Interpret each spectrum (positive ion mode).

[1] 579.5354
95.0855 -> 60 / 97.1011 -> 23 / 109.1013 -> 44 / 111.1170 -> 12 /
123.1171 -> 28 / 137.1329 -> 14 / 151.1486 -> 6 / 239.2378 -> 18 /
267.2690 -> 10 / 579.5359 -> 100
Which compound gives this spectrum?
Tentative composition C37H71O4+. It comes off at 24.2 min.
Fragment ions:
  m/z 95.0855 C7H11+
  m/z 97.1011 C7H13+
  m/z 109.1013 C8H13+
  m/z 111.1170 C8H15+
  m/z 123.1171 C9H15+
  m/z 137.1329 C10H17+
  m/z 151.1486 C11H19+
  m/z 239.2378 C16H31O+
  m/z 267.2690 C18H35O+
  m/z 579.5359 C37H71O4+ (precursor)

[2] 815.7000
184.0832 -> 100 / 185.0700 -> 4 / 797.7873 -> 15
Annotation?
Tentative composition C47H96N2O6P+. It comes off at 23.7 min.

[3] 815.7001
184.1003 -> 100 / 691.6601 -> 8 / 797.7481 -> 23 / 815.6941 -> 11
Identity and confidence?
A weak lead: SM 42:1;O2, C47H95N2O6P, [M+H]+. It comes off at 24.1 min.
Fragment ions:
  m/z 184.1003 C12H12N2+•
  m/z 815.6941 C47H96N2O6P+ (precursor)

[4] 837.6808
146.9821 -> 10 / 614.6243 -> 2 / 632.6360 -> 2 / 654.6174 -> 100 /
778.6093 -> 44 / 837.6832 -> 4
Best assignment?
Probably SM 42:1;O2, C47H95N2O6P, as [M+Na]+. It comes off at 24.3 min.
Fragment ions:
  m/z 146.9821 C2H5NaO4P+
  m/z 778.6093 C44H86NNaO6P+ (loss of C3H9N)
  m/z 837.6832 C47H95N2NaO6P+ (precursor)

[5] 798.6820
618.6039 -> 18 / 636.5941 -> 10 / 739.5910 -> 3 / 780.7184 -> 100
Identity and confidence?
Tentative composition C47H92NO8+. Much of the strong signal is not assigned to this ion. It comes off at 24.1 min.

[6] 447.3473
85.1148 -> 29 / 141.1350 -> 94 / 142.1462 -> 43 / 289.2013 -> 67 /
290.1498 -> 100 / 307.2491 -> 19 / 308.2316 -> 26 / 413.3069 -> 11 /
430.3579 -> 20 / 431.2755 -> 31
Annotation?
Tentative composition C28H47O4+. Much of the strong signal is not assigned to this ion. It comes off at 25.2 min.

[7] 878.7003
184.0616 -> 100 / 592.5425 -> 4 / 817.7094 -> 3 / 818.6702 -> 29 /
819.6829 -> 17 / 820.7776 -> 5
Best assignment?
C52H97NO7P+; most likely C52H96NO7P as [M+H]+. No structure assigned. A better scan would help confirm this. It comes off at 24.1 min.
Fragment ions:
  m/z 184.0616 C8H10NO4+

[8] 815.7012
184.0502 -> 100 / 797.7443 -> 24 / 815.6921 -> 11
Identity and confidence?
Probably SM 42:1;O2, C47H95N2O6P, as [M+H]+. A better scan would help confirm this. It comes off at 24.6 min.

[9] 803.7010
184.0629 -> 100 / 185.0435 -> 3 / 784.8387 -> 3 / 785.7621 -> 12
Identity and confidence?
Tentative composition C46H96N2O6P+. A better scan would help confirm this. It comes off at 24.2 min.

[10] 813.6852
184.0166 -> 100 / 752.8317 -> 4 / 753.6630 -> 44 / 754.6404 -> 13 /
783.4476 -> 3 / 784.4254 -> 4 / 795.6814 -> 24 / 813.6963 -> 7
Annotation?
Tentative composition C47H94N2O6P+. A better scan would help confirm this. It comes off at 23.7 min.
Fragment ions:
  m/z 184.0166 C7H7NO3P+
  m/z 753.6630 C45H90N2O4P+ (loss of C2H4O2)

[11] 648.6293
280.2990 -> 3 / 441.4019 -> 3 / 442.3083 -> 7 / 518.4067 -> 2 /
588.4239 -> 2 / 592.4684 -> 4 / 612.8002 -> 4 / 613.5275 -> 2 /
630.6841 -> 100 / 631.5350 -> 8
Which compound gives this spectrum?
Ion formula C42H82NO3+; adduct and structure open. A better scan would help confirm this. It comes off at 24.7 min.

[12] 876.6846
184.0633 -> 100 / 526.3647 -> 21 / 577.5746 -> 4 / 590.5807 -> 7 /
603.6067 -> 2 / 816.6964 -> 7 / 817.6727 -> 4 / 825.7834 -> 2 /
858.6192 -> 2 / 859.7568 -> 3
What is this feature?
Tentative composition C52H95NO7P+. A better scan would help confirm this. It comes off at 23.8 min.

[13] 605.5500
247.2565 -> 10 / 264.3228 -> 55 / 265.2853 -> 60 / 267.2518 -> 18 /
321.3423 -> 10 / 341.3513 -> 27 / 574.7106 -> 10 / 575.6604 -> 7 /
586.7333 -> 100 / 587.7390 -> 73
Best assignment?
Tentative composition C39H73O4+. A better scan would help confirm this. It comes off at 24.4 min.

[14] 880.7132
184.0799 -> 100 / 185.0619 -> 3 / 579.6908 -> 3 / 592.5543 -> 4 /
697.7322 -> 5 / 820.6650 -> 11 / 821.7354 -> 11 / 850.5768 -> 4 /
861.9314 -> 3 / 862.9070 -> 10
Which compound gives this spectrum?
Tentative composition C52H99NO7P+. A better scan would help confirm this. It comes off at 24.4 min.

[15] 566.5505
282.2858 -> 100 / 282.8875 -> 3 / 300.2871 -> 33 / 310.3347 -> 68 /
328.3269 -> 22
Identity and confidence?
Tentative composition C36H72NO3+. Much of the strong signal is not assigned to this ion. It comes off at 23.5 min.

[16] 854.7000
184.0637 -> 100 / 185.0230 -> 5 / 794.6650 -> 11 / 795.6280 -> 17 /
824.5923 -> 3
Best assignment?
Tentative composition C50H97NO7P+. A better scan would help confirm this. It comes off at 24.1 min.

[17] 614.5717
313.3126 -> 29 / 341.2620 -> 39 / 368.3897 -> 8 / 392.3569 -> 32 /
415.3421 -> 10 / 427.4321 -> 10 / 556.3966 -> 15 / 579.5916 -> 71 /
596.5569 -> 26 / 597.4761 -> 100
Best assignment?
Tentative composition C37H76NO5+. It comes off at 24.3 min.

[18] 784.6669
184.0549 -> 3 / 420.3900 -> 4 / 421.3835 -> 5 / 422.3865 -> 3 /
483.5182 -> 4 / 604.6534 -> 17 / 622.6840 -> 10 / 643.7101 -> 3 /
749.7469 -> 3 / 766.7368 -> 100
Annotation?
Ion formula C46H90NO8+; adduct and structure open. A better scan would help confirm this. Much of the strong signal is not assigned to this ion. It comes off at 23.6 min.

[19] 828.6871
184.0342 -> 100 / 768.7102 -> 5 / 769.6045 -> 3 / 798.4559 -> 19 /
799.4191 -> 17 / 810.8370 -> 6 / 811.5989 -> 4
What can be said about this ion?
Tentative composition C48H95NO7P+. A better scan would help confirm this. Much of the strong signal is not assigned to this ion. It comes off at 24.2 min.

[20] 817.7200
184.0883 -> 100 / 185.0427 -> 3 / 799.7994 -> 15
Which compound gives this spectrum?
Probably SM 42:0;O2, C47H97N2O6P, as [M+H]+. A better scan would help confirm this. It comes off at 24.6 min.

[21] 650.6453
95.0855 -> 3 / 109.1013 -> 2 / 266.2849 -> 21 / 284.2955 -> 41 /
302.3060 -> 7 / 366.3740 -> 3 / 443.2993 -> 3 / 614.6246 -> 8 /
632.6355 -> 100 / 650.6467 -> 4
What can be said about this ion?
A weak lead: Cer 42:1;O2, C42H83NO3, [M+H]+. It comes off at 24.8 min.
Fragment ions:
  m/z 266.2849 C18H36N+
  m/z 284.2955 C18H38NO+
  m/z 302.3060 C18H40NO2+
  m/z 614.6246 C42H80NO+ (loss of 2 H2O)
  m/z 632.6355 C42H82NO2+ (loss of H2O)
  m/z 650.6467 C42H84NO3+ (precursor)

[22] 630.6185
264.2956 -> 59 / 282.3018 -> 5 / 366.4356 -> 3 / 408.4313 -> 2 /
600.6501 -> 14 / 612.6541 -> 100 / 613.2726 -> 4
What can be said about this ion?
Ion formula C42H80NO2+; adduct and structure open. A better scan would help confirm this. Much of the strong signal is not assigned to this ion. It comes off at 24.5 min.

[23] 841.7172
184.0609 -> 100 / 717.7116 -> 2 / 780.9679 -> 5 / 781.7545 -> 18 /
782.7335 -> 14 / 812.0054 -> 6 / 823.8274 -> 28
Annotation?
Tentative composition C49H98N2O6P+. A better scan would help confirm this. It comes off at 24.2 min.

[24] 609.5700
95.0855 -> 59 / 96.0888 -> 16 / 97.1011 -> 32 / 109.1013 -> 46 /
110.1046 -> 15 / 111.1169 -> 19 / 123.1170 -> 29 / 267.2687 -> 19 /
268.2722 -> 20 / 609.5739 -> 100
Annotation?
By mass alone: 123.1170 C9H15+, 111.1169 C8H15+, 109.1013 C8H13+, 97.1011 C7H13+, 95.0855 C7H11+. It comes off at 25.1 min.

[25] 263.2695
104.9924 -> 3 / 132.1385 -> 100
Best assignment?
Tentative composition C14H35N2O2+. It comes off at 25.0 min.
Fragment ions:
  m/z 132.1385 C7H18NO+

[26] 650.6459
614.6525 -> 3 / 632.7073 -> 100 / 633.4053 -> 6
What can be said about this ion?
Ion formula C42H84NO3+; adduct and structure open. A better scan would help confirm this. Much of the strong signal is not assigned to this ion. It comes off at 25.3 min.

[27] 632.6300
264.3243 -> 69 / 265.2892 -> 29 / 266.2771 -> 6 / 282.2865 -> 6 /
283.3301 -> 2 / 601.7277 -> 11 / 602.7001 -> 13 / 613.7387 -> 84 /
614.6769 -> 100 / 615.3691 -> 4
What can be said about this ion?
Reads as inorganic or metal-containing ion. A better scan would help confirm this. It comes off at 24.5 min.

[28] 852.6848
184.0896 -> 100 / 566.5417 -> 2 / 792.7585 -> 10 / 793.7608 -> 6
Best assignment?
Probably PC O-42:4, C50H94NO7P, as [M+H]+. A better scan would help confirm this. It comes off at 24.0 min.

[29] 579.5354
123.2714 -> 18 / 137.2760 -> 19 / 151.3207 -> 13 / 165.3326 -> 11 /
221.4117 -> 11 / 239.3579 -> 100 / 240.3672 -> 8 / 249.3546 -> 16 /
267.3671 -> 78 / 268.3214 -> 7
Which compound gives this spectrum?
Ion formula C37H71O4+; adduct and structure open. A better scan would help confirm this. It comes off at 24.2 min.

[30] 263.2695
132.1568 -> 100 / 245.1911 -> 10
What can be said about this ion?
Tentative composition C14H35N2O2+. A better scan would help confirm this. It comes off at 24.7 min.

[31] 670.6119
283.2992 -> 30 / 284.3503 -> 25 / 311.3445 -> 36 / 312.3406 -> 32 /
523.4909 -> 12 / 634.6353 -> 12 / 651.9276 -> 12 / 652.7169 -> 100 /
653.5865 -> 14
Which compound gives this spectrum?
Ion formula C42H81NNaO3+; adduct and structure open. This ion alone may not settle the call. It comes off at 24.7 min.

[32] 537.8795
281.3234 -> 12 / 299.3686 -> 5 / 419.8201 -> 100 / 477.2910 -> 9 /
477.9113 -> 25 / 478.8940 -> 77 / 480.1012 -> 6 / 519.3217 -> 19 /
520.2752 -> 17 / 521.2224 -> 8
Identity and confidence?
Reads as inorganic or metal-containing ion. It comes off at 25.0 min.

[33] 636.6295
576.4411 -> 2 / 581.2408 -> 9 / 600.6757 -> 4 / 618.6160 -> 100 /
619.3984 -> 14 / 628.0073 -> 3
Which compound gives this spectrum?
Ion formula C41H82NO3+; adduct and structure open. A better scan would help confirm this. It comes off at 25.0 min.

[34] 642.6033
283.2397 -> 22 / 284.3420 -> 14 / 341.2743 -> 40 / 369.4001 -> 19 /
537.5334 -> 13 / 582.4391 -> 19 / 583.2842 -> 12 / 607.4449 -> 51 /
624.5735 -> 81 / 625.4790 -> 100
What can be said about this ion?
Tentative composition C39H80NO5+. It comes off at 25.1 min.

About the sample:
Sample origin: Homo sapiens
MS platform: LTQ Velos ETD
Study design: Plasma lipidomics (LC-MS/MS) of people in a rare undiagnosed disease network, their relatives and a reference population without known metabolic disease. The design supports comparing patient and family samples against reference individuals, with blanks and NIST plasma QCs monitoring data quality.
Material: blood plasma
Method: LC-MS/MS lipidomics positive mode
Clinical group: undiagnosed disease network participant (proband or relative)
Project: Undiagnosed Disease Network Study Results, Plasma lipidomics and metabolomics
